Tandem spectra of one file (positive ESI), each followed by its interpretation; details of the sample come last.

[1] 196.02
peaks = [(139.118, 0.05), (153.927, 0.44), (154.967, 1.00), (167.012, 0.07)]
Reads as inorganic or metal-containing ion. This scan alone may not settle the call. (p = 0.78). RT 22.3 min.

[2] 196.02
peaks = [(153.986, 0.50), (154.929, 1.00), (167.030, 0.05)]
Reads as inorganic or metal-containing ion. This scan alone may not settle the call. (p = 0.78). RT 22.4 min.

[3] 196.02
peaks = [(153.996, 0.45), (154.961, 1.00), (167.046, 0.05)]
Reads as inorganic or metal-containing ion. This scan alone may not settle the call. (p = 0.78). RT 22.2 min.

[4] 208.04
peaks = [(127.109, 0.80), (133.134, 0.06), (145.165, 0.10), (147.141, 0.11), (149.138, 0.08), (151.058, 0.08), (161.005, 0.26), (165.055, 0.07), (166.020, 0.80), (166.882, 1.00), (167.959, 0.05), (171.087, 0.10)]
Reads as inorganic or metal-containing ion. This scan alone may not settle the call. (p = 0.78). RT 22.3 min.

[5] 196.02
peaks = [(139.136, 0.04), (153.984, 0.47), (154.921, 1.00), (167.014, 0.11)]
Reads as inorganic or metal-containing ion. This scan alone may not settle the call. (p = 0.78). RT 21.9 min.

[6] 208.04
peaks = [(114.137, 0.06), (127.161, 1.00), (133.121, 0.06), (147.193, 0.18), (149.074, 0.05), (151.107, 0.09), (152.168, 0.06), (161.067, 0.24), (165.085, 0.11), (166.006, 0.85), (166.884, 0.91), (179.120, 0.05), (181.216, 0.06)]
Reads as inorganic or metal-containing ion. This scan alone may not settle the call. (p = 0.78). RT 22.5 min.

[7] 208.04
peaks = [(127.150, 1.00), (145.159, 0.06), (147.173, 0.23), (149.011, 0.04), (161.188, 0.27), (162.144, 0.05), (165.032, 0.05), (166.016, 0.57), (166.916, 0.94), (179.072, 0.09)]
Reads as inorganic or metal-containing ion. This scan alone may not settle the call. (p = 0.78). RT 22.3 min.

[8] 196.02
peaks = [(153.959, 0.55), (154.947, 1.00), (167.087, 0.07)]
Reads as inorganic or metal-containing ion. (p = 0.80). RT 22.3 min.

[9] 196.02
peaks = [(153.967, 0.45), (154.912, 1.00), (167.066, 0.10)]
Reads as inorganic or metal-containing ion. This scan alone may not settle the call. (p = 0.78). RT 22.4 min.

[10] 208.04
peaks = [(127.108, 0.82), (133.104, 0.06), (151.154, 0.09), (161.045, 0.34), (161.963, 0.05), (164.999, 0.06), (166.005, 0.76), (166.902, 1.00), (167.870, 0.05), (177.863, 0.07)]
Reads as inorganic or metal-containing ion. This scan alone may not settle the call. (p = 0.78). RT 22.3 min.

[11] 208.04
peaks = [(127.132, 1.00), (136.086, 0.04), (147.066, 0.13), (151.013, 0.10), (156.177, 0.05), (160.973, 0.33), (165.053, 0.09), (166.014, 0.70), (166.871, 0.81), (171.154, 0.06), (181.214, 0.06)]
Reads as inorganic or metal-containing ion. This scan alone may not settle the call. (p = 0.78). RT 22.4 min.

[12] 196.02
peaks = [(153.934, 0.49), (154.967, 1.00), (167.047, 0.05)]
Reads as inorganic or metal-containing ion. (p = 0.80). RT 22.3 min.

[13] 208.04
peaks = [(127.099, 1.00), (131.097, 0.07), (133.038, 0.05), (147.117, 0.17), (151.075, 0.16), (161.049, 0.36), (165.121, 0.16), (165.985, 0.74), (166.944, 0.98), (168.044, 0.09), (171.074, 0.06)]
Reads as inorganic or metal-containing ion. This scan alone may not settle the call. (p = 0.78). RT 22.5 min.

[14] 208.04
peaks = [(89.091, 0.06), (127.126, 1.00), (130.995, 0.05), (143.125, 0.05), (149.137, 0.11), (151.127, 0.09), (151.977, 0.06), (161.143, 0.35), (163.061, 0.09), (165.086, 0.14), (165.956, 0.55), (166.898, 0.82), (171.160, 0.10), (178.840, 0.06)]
Reads as inorganic or metal-containing ion. This scan alone may not settle the call. (p = 0.78). RT 22.4 min.

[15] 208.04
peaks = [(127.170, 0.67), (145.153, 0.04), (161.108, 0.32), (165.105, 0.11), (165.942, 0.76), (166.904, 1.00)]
Reads as inorganic or metal-containing ion. This scan alone may not settle the call. (p = 0.78). RT 22.4 min.

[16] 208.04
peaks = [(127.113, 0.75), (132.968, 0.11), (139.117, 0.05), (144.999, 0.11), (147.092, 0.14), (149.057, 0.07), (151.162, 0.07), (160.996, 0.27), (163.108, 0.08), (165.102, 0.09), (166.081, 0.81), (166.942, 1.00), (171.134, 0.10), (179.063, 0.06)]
Reads as inorganic or metal-containing ion. This scan alone may not settle the call. (p = 0.78). RT 22.3 min.

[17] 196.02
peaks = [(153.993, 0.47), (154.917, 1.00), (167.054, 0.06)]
Reads as inorganic or metal-containing ion. This scan alone may not settle the call. (p = 0.78). RT 22.2 min.

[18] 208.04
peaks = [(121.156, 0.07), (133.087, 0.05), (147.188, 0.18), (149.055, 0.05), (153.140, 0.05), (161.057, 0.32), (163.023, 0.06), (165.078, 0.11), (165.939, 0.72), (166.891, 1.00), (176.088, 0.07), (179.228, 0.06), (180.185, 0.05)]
Reads as inorganic or metal-containing ion. This scan alone may not settle the call. (p = 0.78). RT 22.2 min.

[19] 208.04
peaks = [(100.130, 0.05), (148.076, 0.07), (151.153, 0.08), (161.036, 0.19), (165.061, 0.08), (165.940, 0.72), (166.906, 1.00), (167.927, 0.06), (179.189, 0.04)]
Reads as inorganic or metal-containing ion. This scan alone may not settle the call. (p = 0.78). RT 22.4 min.

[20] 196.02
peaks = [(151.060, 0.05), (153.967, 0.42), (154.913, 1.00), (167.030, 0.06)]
Reads as inorganic or metal-containing ion. (p = 0.80). RT 22.2 min.

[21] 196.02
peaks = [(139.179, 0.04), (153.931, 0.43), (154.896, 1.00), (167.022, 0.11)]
Reads as inorganic or metal-containing ion. (p = 0.80). RT 21.9 min.

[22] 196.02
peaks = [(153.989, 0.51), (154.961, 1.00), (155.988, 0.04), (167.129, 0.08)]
Reads as inorganic or metal-containing ion. This scan alone may not settle the call. (p = 0.78). RT 21.9 min.

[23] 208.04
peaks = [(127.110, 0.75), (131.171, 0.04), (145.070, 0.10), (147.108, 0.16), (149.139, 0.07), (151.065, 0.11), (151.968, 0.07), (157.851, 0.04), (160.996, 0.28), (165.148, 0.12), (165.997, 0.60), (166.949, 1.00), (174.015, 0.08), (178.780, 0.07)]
Reads as inorganic or metal-containing ion. This scan alone may not settle the call. (p = 0.78). RT 22.4 min.

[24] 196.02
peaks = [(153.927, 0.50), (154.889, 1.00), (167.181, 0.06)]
Reads as inorganic or metal-containing ion. This scan alone may not settle the call. (p = 0.78). RT 22.3 min.

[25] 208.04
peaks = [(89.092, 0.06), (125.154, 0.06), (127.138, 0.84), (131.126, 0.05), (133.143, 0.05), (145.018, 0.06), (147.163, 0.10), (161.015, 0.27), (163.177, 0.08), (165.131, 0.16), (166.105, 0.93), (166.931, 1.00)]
Reads as inorganic or metal-containing ion. This scan alone may not settle the call. (p = 0.78). RT 22.3 min.

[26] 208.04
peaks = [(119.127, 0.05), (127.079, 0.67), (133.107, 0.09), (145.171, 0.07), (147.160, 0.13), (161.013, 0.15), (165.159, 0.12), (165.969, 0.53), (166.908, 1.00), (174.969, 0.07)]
Reads as inorganic or metal-containing ion. This scan alone may not settle the call. (p = 0.78). RT 22.2 min.

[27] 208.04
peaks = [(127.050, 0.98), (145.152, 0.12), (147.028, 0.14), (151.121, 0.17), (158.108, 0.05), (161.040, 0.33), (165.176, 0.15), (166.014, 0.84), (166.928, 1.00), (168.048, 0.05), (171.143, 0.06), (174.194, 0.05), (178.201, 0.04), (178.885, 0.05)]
Reads as inorganic or metal-containing ion. This scan alone may not settle the call. (p = 0.78). RT 21.8 min.

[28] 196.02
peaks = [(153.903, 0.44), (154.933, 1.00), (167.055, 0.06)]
Reads as inorganic or metal-containing ion. This scan alone may not settle the call. (p = 0.78). RT 21.9 min.

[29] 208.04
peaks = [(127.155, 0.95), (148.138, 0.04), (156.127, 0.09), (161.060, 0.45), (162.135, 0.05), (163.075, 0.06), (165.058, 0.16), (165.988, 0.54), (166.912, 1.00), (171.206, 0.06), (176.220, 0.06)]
Reads as inorganic or metal-containing ion. This scan alone may not settle the call. (p = 0.78). RT 21.8 min.

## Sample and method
Organism: Thalassiosira pseudonana
Mass spectrometer: Thermo Scientific LTQ FT Ultra
Preparation in this study: Extracts reconstituted in 90:10 water:acetonitrile; reverse-phase Synergi Fusion-RP column; LTQ FT Ultra, ESI positive, m/z 100-1000.
This injection: method: reverse phase LC, LTQ FT Ultra, ESI positive; extract: 90:10 water:acetonitrile
Study: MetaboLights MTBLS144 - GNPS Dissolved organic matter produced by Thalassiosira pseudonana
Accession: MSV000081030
